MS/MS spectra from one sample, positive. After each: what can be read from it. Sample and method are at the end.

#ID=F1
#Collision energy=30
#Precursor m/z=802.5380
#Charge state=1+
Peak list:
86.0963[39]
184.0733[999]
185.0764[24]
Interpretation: C46H77NO8P+; most likely C46H76NO8P as [M+H]+. No structure assigned. Class: Glycerophospholipids. Elutes at 438 s.
Assigned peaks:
- 184.0733: C5H15NO4P+

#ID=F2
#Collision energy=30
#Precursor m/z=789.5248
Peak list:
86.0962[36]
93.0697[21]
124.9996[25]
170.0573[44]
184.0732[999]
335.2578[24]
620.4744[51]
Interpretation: Ion formula probably C45H75NO8P+. Class: Glycerophospholipids. What was isolated is the M+1 isotope of that ion. Elutes at 438 s.

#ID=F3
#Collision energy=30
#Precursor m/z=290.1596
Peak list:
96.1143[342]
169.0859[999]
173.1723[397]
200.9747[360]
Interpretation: The ion is C13H24NO6+. A better scan would help confirm this. Much of the strong signal is not assigned to this ion. Elutes at 438 s.

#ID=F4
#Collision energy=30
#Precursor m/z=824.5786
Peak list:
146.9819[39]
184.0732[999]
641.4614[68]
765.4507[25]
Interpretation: Probably PC 38:5;O, C46H82NO9P, as [M+H]+. Elutes at 438 s.
Assigned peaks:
- 184.0732: C5H15NO4P+

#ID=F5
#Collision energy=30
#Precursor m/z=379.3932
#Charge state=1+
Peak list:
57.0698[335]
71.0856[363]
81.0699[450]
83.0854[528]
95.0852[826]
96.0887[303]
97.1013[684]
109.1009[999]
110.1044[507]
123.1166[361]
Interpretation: Ion formula probably C26H51O+. Elutes at 438 s.
Assigned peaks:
- 123.1166: C9H15+
- 109.1009: C8H13+
- 97.1013: C7H13+
- 95.0852: C7H11+
- 83.0854: C6H11+
- 81.0699: C6H9+
- 71.0856: C5H11+
- 57.0698: C4H9+

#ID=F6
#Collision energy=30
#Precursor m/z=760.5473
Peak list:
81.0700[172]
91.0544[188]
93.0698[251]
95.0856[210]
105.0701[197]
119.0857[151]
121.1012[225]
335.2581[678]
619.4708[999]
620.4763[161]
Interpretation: Small ions: 121.1012 C9H13+, 119.0857 C9H11+, 105.0701 C8H9+, 95.0856 C7H11+, 93.0698 C7H9+, 91.0544 C7H7+, 81.0700 C6H9+. Commonly read as 91.0544 (benzyl or tropylium), though other structures fit. The spectrum may be mixed. Elutes at 438 s.

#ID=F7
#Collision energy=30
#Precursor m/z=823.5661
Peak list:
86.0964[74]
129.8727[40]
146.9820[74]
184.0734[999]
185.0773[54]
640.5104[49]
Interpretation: Probably PC 38:5;O2, C46H82NO10P, as [M+H-H2O]+. What was isolated is the M+1 isotope of that ion. Elutes at 438 s.

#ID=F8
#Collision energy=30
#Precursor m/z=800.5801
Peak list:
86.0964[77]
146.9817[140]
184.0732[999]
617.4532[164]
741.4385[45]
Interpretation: C44H83NO9P+; most likely C44H82NO9P as [M+H]+. No structure assigned. Class: Glycerophospholipids. Elutes at 439 s.
Assigned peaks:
- 617.4532: C34H66O7P+ loss of C10H17NO2
- 184.0732: C5H15NO4P+
- 86.0964: C5H12N+

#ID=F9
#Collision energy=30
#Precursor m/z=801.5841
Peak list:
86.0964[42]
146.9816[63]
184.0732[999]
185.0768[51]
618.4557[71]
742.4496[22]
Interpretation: Probably PC 36:3;O, C44H82NO9P, as [M+H]+. What was isolated is the M+1 isotope of that ion. Elutes at 439 s.

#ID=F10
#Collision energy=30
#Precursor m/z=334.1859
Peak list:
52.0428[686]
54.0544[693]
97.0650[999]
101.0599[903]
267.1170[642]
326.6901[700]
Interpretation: The ion is C15H28NO7+. A better scan would help confirm this. Elutes at 439 s.

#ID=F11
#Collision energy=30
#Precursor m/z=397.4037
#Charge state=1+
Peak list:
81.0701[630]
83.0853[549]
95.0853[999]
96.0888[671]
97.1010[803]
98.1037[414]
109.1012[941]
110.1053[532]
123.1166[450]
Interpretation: C26H53O2+; most likely C26H52O2 as [M+H]+. No structure assigned. Elutes at 439 s.
Possible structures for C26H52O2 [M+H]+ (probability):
- hexacosanoate, CCCCCCCCCCCCCCCCCCCCCCCCCC(=O)O 0.11
- hexacos-9-ene-1,26-diol, OCCCCCCCCC=CCCCCCCCCCCCCCCCCO 0.07
- 26-hydroxy-2-hexacosanone, CC(=O)CCCCCCCCCCCCCCCCCCCCCCCCO 0.05
- 5-hydroxyhexacosan-9-one, CCCCCCCCCCCCCCCCCC(=O)CCCC(O)CCCC 0.03
- something else 0.74
Assigned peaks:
- 123.1166: C9H15+
- 109.1012: C8H13+
- 97.1010: C7H13+
- 95.0853: C7H11+
- 83.0853: C6H11+
- 81.0701: C6H9+

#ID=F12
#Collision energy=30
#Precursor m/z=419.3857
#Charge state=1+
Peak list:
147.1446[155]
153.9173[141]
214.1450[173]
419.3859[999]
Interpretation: Ion formula probably C26H52NaO2+. This ion alone may not settle the call. Elutes at 439 s.

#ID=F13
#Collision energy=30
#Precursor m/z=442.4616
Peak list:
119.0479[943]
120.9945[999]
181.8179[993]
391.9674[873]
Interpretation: Ion formula probably C28H60NO2+. A better scan would help confirm this. Much of the strong signal is not assigned to this ion. Elutes at 439 s.

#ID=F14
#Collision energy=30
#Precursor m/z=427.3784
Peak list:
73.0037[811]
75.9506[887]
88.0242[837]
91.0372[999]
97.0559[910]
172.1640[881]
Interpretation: The ion is C26H51O4+. A better scan would help confirm this. Much of the strong signal is not assigned to this ion. Elutes at 440 s.

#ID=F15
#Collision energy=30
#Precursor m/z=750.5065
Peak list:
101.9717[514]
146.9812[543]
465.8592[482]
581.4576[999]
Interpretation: Ion formula probably C42H73NO8P+. A better scan would help confirm this. Elutes at 440 s.

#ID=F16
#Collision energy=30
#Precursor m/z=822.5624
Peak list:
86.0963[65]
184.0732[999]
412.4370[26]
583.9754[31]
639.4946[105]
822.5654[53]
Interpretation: Ion formula probably C46H81NO9P+. A better scan would help confirm this. Elutes at 440 s.
Assigned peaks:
- 822.5654: precursor
- 639.4946: C34H72O8P+ loss of C12H9NO
- 184.0732: C5H15NO4P+
- 86.0963: C5H12N+

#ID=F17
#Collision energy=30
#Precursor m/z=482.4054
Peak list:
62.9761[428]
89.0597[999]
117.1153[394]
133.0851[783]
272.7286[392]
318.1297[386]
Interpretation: The ion is C25H56NO7+. Class: Organooxygen compounds. A better scan would help confirm this. Elutes at 441 s.

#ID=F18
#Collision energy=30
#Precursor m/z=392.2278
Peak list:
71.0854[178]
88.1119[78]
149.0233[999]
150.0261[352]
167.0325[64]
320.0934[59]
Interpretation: [M+NH4]+ of C18H30O8; a weak lead is CCC=CCC1C(CC(=O)O)CCC1OC1OC(CO)C(O)C(O)C1O or something close to it. This spectrum alone may not be enough to confirm it. The spectrum may be mixed. Elutes at 441 s.
Possible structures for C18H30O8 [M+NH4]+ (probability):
- CCC=CCC1C(CC(=O)O)CCC1OC1OC(CO)C(O)C(O)C1O 0.27
- CCC=CCC1CCC(OC2OC(CO)C(O)C(O)C2O)C1CC(=O)O 0.04
- something else 0.69
Assigned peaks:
- 149.0233: C8H5O3+
- 71.0854: C5H11+

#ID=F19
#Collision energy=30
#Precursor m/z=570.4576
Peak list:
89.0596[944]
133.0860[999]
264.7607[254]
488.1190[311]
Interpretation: C29H64NO9+; most likely C29H60O9 as [M+NH4]+. No structure assigned. Class: Organooxygen compounds. A better scan would help confirm this. Elutes at 442 s.
Possible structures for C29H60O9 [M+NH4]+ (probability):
- CCCCCCCCCCCCCOCCOCCOCCOCCOCCOCCOCCOCCO 0.29
- CC(C)CCCCCCCCCCOCCOCCOCCOCCOCCOCCOCCOCCO 0.04
- CCCCCCCCCCCCOCC(C)OCCOCCOCCOCCOCCOCCOCCO 0.03
- something else 0.64
Assigned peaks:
- 133.0860: C6H13O3+
- 89.0596: C4H9O2+

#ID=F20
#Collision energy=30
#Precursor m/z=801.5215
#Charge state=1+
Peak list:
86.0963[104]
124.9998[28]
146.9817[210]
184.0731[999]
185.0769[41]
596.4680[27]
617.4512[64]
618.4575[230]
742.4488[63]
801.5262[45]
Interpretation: The ion is C44H76NNaO8P+. Class: Glycerophospholipids. What was isolated is the M+1 isotope of that ion. Elutes at 442 s.

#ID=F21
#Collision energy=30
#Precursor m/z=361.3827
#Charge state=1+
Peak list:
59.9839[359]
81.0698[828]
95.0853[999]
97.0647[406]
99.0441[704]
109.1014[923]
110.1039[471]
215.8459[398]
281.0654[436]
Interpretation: Ion formula probably C26H49+. A better scan would help confirm this. Much of the strong signal is not assigned to this ion. Elutes at 442 s.

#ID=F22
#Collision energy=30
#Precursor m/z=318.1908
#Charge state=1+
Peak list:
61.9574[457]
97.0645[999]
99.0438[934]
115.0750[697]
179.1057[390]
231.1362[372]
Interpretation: The ion is C15H28NO6+. A better scan would help confirm this. Elutes at 442 s.
Assigned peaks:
- 115.0750: C6H11O2+
- 99.0438: C5H7O2+
- 97.0645: C6H9O+

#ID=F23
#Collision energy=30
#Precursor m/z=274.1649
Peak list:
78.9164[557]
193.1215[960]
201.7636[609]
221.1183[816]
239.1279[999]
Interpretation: Ion formula probably C13H24NO5+. Elutes at 443 s.

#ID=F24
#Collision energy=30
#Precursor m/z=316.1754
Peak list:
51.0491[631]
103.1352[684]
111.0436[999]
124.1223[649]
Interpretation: Ion formula probably C15H26NO6+. A better scan would help confirm this. Much of the strong signal is not assigned to this ion. The spectrum may be mixed. Elutes at 443 s.

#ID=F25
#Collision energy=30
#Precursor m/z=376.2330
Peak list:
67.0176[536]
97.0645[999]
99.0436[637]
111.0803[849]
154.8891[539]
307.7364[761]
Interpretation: Ion formula probably C18H34NO7+. A better scan would help confirm this. Elutes at 443 s.
Assigned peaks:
- 111.0803: C7H11O+
- 99.0436: C5H7O2+
- 97.0645: C6H9O+
- 67.0176: C4H3O+

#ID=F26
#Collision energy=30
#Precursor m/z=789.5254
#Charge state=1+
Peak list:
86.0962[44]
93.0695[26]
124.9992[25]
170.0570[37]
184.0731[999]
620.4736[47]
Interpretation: Ion formula probably C45H75NO8P+. Class: Glycerophospholipids. What was isolated is the M+1 isotope of that ion. Elutes at 444 s.

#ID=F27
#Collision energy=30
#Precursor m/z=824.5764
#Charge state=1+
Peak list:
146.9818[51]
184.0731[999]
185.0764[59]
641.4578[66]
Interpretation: Probably PC 38:5;O, C46H82NO9P, as [M+H]+. Elutes at 444 s.
Assigned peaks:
- 184.0731: C5H15NO4P+

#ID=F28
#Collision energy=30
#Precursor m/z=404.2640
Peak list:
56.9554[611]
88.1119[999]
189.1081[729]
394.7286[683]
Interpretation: Ion formula probably C20H38NO7+. This ion alone may not settle the call. Much of the strong signal is not assigned to this ion. Elutes at 444 s.

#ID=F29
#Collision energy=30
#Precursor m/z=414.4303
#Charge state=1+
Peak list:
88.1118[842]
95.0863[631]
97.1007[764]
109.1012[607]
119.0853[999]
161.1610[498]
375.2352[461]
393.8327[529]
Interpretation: The ion is C26H56NO2+. The spectrum may be mixed. Elutes at 445 s.
Assigned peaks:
- 109.1012: C8H13+
- 97.1007: C7H13+
- 95.0863: C7H11+

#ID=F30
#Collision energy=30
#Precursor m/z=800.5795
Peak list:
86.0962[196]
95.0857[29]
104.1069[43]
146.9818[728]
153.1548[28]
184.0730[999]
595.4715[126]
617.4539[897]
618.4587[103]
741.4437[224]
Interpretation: C44H83NO9P+; most likely C44H82NO9P as [M+H]+. No structure assigned. Class: Glycerophospholipids. The spectrum may be mixed. Elutes at 445 s.
Assigned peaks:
- 617.4539: C34H66O7P+ loss of C10H17NO2
- 595.4715: C35H66NO4P+•
- 184.0730: C5H15NO4P+
- 104.1069: C5H14NO+
- 86.0962: C5H12N+

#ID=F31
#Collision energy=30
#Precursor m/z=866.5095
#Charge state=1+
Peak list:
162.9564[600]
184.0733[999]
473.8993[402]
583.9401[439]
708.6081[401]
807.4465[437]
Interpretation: The ion is C48H78KNO8P+. This ion alone may not settle the call. Much of the strong signal is not assigned to this ion. Elutes at 446 s.

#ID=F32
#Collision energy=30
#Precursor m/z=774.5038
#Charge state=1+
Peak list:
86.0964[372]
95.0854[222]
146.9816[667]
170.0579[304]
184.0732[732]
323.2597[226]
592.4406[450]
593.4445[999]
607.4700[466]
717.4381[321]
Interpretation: C42H74NNaO8P+; most likely C42H74NO8P as [M+Na]+. No structure assigned. Class: Glycerophospholipids. A better scan would help confirm this. Elutes at 446 s.
Assigned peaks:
- 323.2597: C23H33N+•
- 146.9816: C2H5NaO4P+
- 95.0854: C7H11+
- 86.0964: C5H12N+

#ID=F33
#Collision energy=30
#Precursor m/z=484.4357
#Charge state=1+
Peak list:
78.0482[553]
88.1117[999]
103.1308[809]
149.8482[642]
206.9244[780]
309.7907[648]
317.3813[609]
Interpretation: Ion formula probably C29H58NO4+. A better scan would help confirm this. Much of the strong signal is not assigned to this ion. Elutes at 446 s.

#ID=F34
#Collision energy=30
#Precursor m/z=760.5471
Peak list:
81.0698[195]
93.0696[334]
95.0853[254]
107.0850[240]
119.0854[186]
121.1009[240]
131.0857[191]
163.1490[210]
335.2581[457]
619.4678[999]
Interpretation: Small ions: 131.0857 C10H11+, 121.1009 C9H13+, 119.0854 C9H11+, 107.0850 C8H11+, 95.0853 C7H11+, 93.0696 C7H9+, 81.0698 C6H9+. The spectrum may be mixed. Elutes at 446 s.

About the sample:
Organism: Caenorhabditis elegans
Acquired on: Thermo Orbitrap ID-X Tribrid
Study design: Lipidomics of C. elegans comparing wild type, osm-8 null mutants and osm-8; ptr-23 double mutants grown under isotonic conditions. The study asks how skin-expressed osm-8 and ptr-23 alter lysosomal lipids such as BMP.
Run details: time: day 1 adult; medium: NGM plates with OP50, 51 mM NaCl; genotype: wild type; method: positive mode lipidomics, C18; material: whole worms (day 1 adults)
Study: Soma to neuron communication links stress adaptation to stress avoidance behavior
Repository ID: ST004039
